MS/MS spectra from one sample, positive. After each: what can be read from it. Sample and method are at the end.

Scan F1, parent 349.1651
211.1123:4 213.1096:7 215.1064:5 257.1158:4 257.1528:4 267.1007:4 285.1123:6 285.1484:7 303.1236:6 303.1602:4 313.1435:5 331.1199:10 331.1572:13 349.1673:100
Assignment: Unknown. Retention 4.4 min.

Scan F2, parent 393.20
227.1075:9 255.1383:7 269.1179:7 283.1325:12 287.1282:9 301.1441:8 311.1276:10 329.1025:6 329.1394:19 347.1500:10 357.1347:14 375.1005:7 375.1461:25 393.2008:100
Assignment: Unknown. Retention 4.4 min.

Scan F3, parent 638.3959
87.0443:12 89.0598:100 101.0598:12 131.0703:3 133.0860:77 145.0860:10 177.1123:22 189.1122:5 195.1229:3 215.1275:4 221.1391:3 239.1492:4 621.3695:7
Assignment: Fragments with one fitting formula: 89.0598 C4H9O2+, 87.0443 C4H7O2+. Often a marker: 89.0598 (polyethylene glycol unit); isomers are possible. Retention 4.4 min.

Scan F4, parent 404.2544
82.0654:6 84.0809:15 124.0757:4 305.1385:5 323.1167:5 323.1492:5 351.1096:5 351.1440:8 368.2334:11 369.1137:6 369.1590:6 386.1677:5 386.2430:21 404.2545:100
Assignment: Fragments with one fitting formula: 84.0809 C5H10N+, 82.0654 C5H8N+. Often a marker: 84.0809 (lysine or pipecolate immonium); isomers are possible. Retention 4.5 min.

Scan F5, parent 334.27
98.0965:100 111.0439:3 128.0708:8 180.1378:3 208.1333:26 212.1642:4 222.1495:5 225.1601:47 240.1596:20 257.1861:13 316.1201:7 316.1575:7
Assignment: Fragments with one fitting formula: 128.0708 C6H10NO2+, 98.0965 C6H12N+. Retention 4.5 min.

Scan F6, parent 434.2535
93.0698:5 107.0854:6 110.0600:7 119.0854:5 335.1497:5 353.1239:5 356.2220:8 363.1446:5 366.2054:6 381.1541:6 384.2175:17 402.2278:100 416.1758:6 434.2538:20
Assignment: Fragments with one fitting formula: 107.0854 C8H11+, 93.0698 C7H9+. Retention 4.5 min.

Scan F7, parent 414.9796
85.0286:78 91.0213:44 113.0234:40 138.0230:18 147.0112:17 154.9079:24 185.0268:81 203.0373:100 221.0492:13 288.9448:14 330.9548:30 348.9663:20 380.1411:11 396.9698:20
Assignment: Fragments with one fitting formula: 113.0234 C5H5O3+, 85.0286 C4H5O2+. Retention 4.5 min.

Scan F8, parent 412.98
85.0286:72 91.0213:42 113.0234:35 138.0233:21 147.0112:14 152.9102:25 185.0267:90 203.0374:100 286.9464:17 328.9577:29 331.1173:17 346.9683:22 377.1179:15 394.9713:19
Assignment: Reads as metal adduct ion. Confidence 0.55. Retention 4.5 min.

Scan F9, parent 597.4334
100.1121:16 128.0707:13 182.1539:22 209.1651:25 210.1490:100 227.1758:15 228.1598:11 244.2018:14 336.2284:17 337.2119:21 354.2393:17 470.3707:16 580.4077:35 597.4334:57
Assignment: Fragments with one fitting formula: 100.1121 C6H14N+. Retention 4.6 min.

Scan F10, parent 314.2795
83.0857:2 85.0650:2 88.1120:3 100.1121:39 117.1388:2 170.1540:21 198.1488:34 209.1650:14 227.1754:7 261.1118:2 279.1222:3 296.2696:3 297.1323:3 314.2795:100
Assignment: Fragments with one fitting formula: 117.1388 C6H17N2+, 100.1121 C6H14N+, 88.1120 C5H14N+. Retention 4.7 min.

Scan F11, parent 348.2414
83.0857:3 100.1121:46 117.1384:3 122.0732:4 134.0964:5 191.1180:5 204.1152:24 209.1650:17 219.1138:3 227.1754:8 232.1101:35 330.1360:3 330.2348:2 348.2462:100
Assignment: Fragments with one fitting formula: 134.0964 C9H12N+, 117.1384 C6H17N2+, 100.1121 C6H14N+, 83.0857 C6H11+. Retention 4.7 min.

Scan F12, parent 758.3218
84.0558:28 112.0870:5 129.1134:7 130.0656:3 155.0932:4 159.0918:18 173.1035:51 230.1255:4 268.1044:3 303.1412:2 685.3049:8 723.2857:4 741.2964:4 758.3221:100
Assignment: Fragments with one fitting formula: 159.0918 C10H11N2+, 130.0656 C9H8N+, 129.1134 C5H13N4+. Often a marker: 159.0918 (tryptophan immonium); isomers are possible. Retention 4.7 min.

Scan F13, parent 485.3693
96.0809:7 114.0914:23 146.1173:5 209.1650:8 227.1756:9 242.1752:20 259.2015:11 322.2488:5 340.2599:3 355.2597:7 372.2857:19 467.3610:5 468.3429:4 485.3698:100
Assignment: Fragments with one fitting formula: 96.0809 C6H10N+. Retention 4.8 min.

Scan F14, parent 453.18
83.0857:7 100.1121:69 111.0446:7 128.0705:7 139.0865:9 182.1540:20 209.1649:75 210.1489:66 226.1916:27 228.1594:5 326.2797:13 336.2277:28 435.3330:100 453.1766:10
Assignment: Fragments with one fitting formula: 111.0446 C6H7O2+, 100.1121 C6H14N+, 83.0857 C6H11+. Retention 4.8 min.

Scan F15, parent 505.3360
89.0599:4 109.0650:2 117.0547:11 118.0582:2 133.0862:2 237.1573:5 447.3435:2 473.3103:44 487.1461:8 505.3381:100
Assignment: Fragments with one fitting formula: 133.0862 C6H13O3+, 117.0547 C5H9O3+, 109.0650 C7H9O+, 89.0599 C4H9O2+. Retention 4.8 min.

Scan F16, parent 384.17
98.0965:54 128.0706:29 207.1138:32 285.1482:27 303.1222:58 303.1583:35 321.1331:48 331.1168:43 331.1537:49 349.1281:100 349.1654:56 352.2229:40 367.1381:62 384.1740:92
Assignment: Reads as metal adduct ion. Confidence 0.78. Retention 4.8 min.

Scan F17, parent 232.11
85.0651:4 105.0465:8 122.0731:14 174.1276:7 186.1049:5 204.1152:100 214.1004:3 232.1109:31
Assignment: Unknown. Retention 4.9 min.

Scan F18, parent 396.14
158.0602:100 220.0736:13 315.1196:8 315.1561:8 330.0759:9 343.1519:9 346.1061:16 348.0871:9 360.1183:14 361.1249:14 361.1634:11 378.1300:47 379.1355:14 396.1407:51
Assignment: Unknown. Retention 4.9 min.

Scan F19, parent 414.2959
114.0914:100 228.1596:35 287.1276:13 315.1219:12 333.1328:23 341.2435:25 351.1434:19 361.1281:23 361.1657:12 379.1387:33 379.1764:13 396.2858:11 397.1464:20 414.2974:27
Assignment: No annotation. Retention 4.9 min.

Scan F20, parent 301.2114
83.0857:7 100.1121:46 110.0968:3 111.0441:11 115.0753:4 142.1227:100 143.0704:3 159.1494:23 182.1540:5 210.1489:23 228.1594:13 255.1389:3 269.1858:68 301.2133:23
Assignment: Fragments with one fitting formula: 100.1121 C6H14N+, 83.0857 C6H11+. Retention 5.0 min.

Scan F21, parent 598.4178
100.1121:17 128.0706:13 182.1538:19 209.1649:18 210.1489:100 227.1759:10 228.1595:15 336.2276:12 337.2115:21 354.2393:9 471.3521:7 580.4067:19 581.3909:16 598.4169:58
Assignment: Fragments with one fitting formula: 100.1121 C6H14N+. Retention 5.0 min.

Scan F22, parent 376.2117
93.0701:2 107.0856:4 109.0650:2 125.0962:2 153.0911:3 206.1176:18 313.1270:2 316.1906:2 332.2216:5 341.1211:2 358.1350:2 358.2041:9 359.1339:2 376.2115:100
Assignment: Fragments with one fitting formula: 109.0650 C7H9O+, 107.0856 C8H11+, 93.0701 C7H9+. Retention 5.1 min.

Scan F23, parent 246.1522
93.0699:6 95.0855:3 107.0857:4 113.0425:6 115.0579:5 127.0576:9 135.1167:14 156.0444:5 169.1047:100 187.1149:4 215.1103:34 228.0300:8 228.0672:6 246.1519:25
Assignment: No annotation. Retention 5.2 min.

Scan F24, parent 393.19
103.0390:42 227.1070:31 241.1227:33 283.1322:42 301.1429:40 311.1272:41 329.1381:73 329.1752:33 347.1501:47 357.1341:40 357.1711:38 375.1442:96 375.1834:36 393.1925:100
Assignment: Fragments with one fitting formula: 103.0390 C4H7O3+. Retention 5.2 min.

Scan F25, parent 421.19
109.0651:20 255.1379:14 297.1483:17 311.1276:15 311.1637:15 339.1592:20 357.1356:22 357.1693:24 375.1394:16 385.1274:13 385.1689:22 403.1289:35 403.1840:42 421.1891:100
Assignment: Fragments with one fitting formula: 109.0651 C7H9O+. Retention 5.2 min.

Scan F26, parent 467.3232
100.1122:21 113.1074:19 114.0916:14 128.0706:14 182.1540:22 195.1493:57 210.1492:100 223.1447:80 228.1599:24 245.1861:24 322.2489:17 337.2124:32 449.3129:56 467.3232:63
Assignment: Fragments with one fitting formula: 114.0916 C6H12NO+, 113.1074 C6H13N2+, 100.1122 C6H14N+. Retention 5.4 min.

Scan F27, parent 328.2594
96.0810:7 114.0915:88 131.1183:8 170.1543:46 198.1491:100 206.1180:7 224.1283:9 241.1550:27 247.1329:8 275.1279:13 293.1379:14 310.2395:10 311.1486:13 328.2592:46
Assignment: Fragments with one fitting formula: 170.1543 C10H20NO+, 131.1183 C6H15N2O+, 114.0915 C6H12NO+, 96.0810 C6H10N+. Retention 5.4 min.

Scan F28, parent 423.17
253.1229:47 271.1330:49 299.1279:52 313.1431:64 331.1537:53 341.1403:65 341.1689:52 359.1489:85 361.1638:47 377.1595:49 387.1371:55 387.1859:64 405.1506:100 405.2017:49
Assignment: Reads as metal adduct ion. Confidence 0.54. Retention 5.5 min.

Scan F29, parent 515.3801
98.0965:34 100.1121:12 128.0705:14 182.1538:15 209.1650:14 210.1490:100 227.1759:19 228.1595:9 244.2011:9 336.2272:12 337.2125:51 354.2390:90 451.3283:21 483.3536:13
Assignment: Fragments with one fitting formula: 100.1121 C6H14N+, 98.0965 C6H12N+. Retention 5.5 min.

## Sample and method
Source given for the study: environmental samples
Mass spectrometer: Q Exactive
Preparation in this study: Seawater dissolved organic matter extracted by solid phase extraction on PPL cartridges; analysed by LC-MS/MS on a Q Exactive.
This injection: setting: coral reef; material: coral reef seawater dissolved organic matter; extract: PPL solid phase extraction
Dataset: Coral Reef DOM - HRAMP
